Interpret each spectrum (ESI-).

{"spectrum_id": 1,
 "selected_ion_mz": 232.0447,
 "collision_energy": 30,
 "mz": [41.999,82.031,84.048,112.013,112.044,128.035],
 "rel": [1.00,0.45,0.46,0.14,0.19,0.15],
 "label": ["CNO-","","","","",""]}
Result: Best ion formula, uncertain: C6H9F3NO5-. Another ion of the same compound would help confirm this. Eluted at 5.7 min.

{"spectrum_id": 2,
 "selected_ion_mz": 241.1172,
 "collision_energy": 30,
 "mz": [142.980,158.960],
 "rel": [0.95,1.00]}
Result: Best ion formula, uncertain: C11H17N2O4-. Another ion of the same compound would help confirm this. Some main peaks are unassigned, so the spectrum may be mixed. Eluted at 5.7 min.

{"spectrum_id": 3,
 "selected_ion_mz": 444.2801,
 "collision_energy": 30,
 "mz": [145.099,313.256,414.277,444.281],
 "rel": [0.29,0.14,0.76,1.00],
 "label": ["C6H13N2O2-","","C19H36N5O5- (loss of CH2O)","precursor"]}
Result: Best ion formula, uncertain: C20H38N5O6-. This scan alone may not settle the call. Eluted at 5.7 min.

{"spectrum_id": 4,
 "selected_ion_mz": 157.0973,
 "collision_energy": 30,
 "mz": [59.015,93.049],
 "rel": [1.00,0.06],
 "label": ["C2H3O2- (loss of C5H10N2)",""]}
Result: C7H13N2O2-; most likely C7H14N2O2 as [M-H]-. No structure assigned. This scan alone may not settle the call. The spectrum may be mixed. Eluted at 5.7 min.

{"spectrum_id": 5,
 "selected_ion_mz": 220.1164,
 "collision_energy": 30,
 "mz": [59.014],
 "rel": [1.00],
 "label": ["C2H3O2-"]}
Result: C9H18NO5-; most likely C9H19NO5 as [M-H]-. No structure assigned. This scan alone may not settle the call. Eluted at 5.7 min.

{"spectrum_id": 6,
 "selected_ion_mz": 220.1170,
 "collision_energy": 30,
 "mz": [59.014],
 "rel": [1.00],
 "label": ["C2H3O2-"]}
Result: C9H18NO5-; most likely C9H19NO5 as [M-H]-. No structure assigned. This scan alone may not settle the call. Eluted at 5.7 min.

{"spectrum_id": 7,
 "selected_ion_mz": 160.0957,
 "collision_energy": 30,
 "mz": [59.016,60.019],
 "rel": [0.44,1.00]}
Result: Best ion formula, uncertain: C7H14NO3-. Another ion of the same compound would help confirm this. Some main peaks are unassigned, so the spectrum may be mixed. Eluted at 5.7 min.

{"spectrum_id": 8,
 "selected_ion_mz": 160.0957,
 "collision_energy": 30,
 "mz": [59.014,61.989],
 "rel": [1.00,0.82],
 "label": ["C2H3O2-",""]}
Result: The ion is C7H14NO3-. This scan alone may not settle the call. Eluted at 5.7 min.

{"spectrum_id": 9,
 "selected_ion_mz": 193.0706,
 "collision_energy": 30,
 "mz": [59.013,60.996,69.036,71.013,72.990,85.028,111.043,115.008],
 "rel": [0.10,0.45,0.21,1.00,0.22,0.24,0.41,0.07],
 "label": ["C2H3O2-","","C4H5O-","C3H3O2-","","C4H5O2-","",""]}
Result: Best ion formula, uncertain: C7H13O6-. Eluted at 5.8 min.

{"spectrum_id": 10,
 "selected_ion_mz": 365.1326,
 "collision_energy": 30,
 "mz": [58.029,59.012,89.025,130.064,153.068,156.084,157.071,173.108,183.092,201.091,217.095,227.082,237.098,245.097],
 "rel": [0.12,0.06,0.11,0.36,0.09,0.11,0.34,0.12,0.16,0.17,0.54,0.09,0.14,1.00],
 "label": ["C2H4NO-","C2H3O2-","C3H5O3-","","C7H9N2O2-","","","C11H13N2-","C12H11N2-","C13H13O2-","","C13H11N2O2-","C9H17O7-",""]}
Result: The ion is C17H21N2O7-. Eluted at 5.8 min.

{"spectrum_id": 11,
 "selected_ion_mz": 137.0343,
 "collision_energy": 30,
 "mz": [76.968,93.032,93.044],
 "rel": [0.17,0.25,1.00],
 "label": ["","","C5H5N2- (loss of CO2)"]}
Result: Best ion formula, uncertain: C6H5N2O2-. Eluted at 5.8 min.
Candidates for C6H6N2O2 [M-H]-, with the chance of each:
- 32% 6-aminonicotinic acid, Nc1ccc(C(=O)O)cn1
- 68% something else

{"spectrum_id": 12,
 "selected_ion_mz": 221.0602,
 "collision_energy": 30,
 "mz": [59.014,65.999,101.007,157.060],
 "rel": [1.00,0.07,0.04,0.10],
 "label": ["C2H3O2-","C3NO-","C4H5OS-","C6H9N2O3- (loss of CH4OS)"]}
Result: Best ion formula, uncertain: C7H13N2O4S-. Eluted at 5.8 min.

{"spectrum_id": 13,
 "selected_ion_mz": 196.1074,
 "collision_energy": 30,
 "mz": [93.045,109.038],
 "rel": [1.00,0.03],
 "label": ["C5H5N2-",""]}
Result: C9H14N3O2-; most likely C9H15N3O2 as [M-H]-. No structure assigned. This scan alone may not settle the call. Eluted at 5.8 min.

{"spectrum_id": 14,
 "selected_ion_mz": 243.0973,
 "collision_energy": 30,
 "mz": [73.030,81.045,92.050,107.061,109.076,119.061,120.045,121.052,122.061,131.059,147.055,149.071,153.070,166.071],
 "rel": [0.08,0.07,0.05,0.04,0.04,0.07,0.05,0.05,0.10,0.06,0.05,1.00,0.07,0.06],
 "label": ["C3H5O2-","C4H5N2-","C6H6N-","","","C7H7N2-","C7H6NO-","C4H9O4-","C7H8NO-","","C8H7N2O- (loss of C2H8O4)","C8H9N2O- (loss of C2H6O4)","","C5H12NO5- (loss of C5H3N)"]}
Result: Best ion formula, uncertain: C10H15N2O5-. Eluted at 5.8 min.

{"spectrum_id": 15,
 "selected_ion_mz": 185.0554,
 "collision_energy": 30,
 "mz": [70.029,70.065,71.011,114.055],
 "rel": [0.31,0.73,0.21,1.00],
 "label": ["C3H4NO-","C4H8N-","","C5H8NO2- (loss of C2HNO2)"]}
Result: Best ion formula, uncertain: C7H9N2O4-. Eluted at 5.8 min.

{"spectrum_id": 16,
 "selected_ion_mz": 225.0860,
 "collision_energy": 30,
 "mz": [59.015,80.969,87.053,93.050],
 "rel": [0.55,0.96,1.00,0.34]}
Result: The ion is C10H13N2O4-. This scan alone may not settle the call. Eluted at 5.8 min.

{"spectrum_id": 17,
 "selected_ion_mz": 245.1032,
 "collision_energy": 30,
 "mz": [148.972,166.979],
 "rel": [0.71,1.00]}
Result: Best ion formula, uncertain: C11H17O6-. This scan alone may not settle the call. Some main peaks are unassigned, so the spectrum may be mixed. Eluted at 5.8 min.

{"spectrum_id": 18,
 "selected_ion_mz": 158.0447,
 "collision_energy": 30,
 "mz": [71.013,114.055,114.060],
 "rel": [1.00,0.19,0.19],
 "label": ["C3H3O2- (loss of C3H5NO2)","C5H8NO2- (loss of CO2)",""]}
Result: C6H8NO4-; most likely C6H9NO4 as [M-H]-. No structure assigned. Eluted at 5.8 min.
Candidates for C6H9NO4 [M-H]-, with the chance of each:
- 7% C=C(C(=O)O)C(=O)NCOC (in silico)
- 6% 4-(methylaminomethoxy)-4-oxobut-2-enoic acid, CNCOC(=O)C=CC(=O)O
- 4% 2-(2-carboxyethyl)aziridine-2-carboxylic acid, O=C(O)CCC1(C(=O)O)CN1
- 83% something else

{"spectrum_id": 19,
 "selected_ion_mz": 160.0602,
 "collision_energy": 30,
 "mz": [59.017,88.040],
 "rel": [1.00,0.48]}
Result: The ion is C6H10NO4-. Some main peaks are unassigned, so the spectrum may be mixed. Eluted at 5.8 min.

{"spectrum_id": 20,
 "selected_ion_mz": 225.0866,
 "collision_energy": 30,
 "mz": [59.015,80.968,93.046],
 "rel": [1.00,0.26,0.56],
 "label": ["C2H3O2-","","C5H5N2-"]}
Result: Best ion formula, uncertain: C10H13N2O4-. Eluted at 5.8 min.
Candidates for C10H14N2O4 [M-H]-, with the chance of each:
- 30% Porphobilinogen, NCc1[nH]cc(CCC(=O)O)c1CC(=O)O
- 70% something else

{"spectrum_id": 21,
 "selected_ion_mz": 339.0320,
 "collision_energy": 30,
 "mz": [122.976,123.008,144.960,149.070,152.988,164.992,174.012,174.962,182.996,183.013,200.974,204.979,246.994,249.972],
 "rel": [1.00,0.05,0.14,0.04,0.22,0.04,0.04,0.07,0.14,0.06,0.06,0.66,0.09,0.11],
 "label": ["C2H3O4S-","","C4HO4S-","","C3H5O5S-","","","","","","","C4H6NaO6S-","C8H7O7S- (loss of CH9NaO3)",""]}
Result: C9H16NaO10S-; most likely C9H18O10S as [M+Na-2H]-. No structure assigned. Another ion of the same compound would help confirm this. Eluted at 5.8 min.

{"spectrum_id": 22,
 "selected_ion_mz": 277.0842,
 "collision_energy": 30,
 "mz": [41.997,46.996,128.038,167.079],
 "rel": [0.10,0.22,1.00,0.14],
 "label": ["CNO-","CH3S-","",""]}
Result: [M-H]- of C10H18N2O5S; a weak lead is gamma-Glutamylmethionine, CSCCC(NC(=O)CCC(N)C(=O)O)C(=O)O or something close to it. Likely class: Carboxylic acids and derivatives. This scan alone may not settle the call. Eluted at 5.8 min.
Candidates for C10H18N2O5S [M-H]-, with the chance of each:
- 22% gamma-Glutamylmethionine, CSCCC(NC(=O)CCC(N)C(=O)O)C(=O)O
- 78% something else

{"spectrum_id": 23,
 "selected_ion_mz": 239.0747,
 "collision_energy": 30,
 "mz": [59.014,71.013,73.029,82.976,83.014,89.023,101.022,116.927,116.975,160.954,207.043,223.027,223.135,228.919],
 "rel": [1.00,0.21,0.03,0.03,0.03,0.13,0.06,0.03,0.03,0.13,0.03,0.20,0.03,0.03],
 "label": ["C2H3O2-","C3H3O2-","","","","C3H5O3-","","","","","","","",""]}
Result: The ion is C8H15O8-. This scan alone may not settle the call. Eluted at 5.9 min.

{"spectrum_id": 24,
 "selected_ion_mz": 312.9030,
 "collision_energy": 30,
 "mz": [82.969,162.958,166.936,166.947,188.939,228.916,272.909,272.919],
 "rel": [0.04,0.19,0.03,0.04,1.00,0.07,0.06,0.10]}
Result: Likely inorganic or metal-containing ion. Eluted at 5.9 min.

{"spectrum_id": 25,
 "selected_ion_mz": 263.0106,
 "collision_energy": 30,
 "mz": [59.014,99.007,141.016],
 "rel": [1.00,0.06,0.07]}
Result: Probably not a sample metabolite as such: salt cluster ion, C6H10O7Na3-. Eluted at 5.9 min.

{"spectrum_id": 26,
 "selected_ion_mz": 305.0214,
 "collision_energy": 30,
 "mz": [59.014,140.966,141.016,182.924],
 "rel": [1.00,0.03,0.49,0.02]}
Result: Probably not a sample metabolite as such: salt cluster ion, C8H12O8Na3-. Eluted at 5.9 min.

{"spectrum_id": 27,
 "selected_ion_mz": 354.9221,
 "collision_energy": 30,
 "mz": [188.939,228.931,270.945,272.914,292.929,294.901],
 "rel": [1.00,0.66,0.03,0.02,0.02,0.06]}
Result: Likely inorganic or metal-containing ion. Eluted at 5.9 min.

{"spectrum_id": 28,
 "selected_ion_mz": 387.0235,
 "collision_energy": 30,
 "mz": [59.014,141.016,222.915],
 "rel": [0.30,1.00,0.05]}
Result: Probably not a sample metabolite as such: salt cluster ion, C10H15O10Na4-. Eluted at 5.9 min.

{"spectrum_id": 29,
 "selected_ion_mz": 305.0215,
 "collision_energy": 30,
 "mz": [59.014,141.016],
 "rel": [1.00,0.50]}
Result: Probably not a sample metabolite as such: salt cluster ion, C8H12O8Na3-. Eluted at 5.9 min.

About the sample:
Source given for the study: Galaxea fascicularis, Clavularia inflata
Instrument: ABI Sciex 6600 TripleTOF
Sample: treatment: heat stress (33 °C); material: whole coral holobiont; method: HILIC, negative mode; time: 72 h; chromatography: HILIC; ACQUITY UPLC BEH Amide (100 x 2.1mm,1.7um)
Study: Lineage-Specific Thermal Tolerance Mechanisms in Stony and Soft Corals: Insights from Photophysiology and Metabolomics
